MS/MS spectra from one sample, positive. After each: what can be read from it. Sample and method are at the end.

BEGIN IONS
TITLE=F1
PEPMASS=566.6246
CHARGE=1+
566.6252 100 precursor
58.0660 36 C3H8N+
352.3943 8 C24H50N+
254.2840 7
315.1027 6
74.0680 6
164.8684 5
92.0847 5
96.9161 5
51.9328 5
END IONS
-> The ion is C38H80NO+. A better scan would help confirm this. Confidence 0.93. It comes off at 681 s.

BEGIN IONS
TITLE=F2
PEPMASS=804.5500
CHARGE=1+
146.9820 100 C2H5NaO4P+
804.5521 86 precursor
86.0972 69 C5H12N+
621.4856 49
745.4800 45 C41H71NaO8P+ (loss of C3H9N)
71.0737 13
95.0862 12 C7H11+
91.0549 12 C7H7+
622.4919 11
313.2751 11 C19H37O3+
57.0708 11 C4H9+
81.0706 10 C6H9+
79.0550 9 C6H7+
67.0551 9 C5H7+
END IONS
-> A weak lead: PC 36:4, C44H80NO8P, [M+Na]+. Confidence 0.59. It comes off at 463 s.

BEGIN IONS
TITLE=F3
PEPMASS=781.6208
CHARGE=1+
781.6199 100 precursor
86.0971 85 C5H12N+
598.5548 76 C38H73NNaO2+
146.9823 65 C2H5NaO4P+
722.5469 46 C40H78NNaO6P+ (loss of C3H9N)
599.5575 22
184.0735 13
57.0708 12 C4H9+
71.0866 11 C5H11+
639.5693 10
640.5737 10
749.9875 8
71.0736 7
463.8063 7
END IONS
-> Likely formula C43H87N2O6P ([M+Na]+, ion C43H87N2NaO6P+). Confidence 0.72. It comes off at 638 s.

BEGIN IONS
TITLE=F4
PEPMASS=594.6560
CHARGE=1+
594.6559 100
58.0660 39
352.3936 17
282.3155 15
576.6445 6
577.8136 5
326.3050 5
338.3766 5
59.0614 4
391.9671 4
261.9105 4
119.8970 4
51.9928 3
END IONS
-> The ion is C40H84NO+. It comes off at 703 s.

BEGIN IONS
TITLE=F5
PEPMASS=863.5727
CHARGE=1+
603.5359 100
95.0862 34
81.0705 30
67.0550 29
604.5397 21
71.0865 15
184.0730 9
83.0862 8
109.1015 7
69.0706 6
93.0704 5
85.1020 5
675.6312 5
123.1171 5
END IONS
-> Low-mass fragments fit 109.1015 C8H13+, 95.0862 C7H11+, 93.0704 C7H9+, 83.0862 C6H11+, 81.0705 C6H9+, 69.0706 C5H9+, 67.0550 C5H7+. It comes off at 477 s.

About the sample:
Source: Homo sapiens
Sample: material: plasma; extract: chloroform/methanol (2:1); method: positive mode (ESI+)
Study: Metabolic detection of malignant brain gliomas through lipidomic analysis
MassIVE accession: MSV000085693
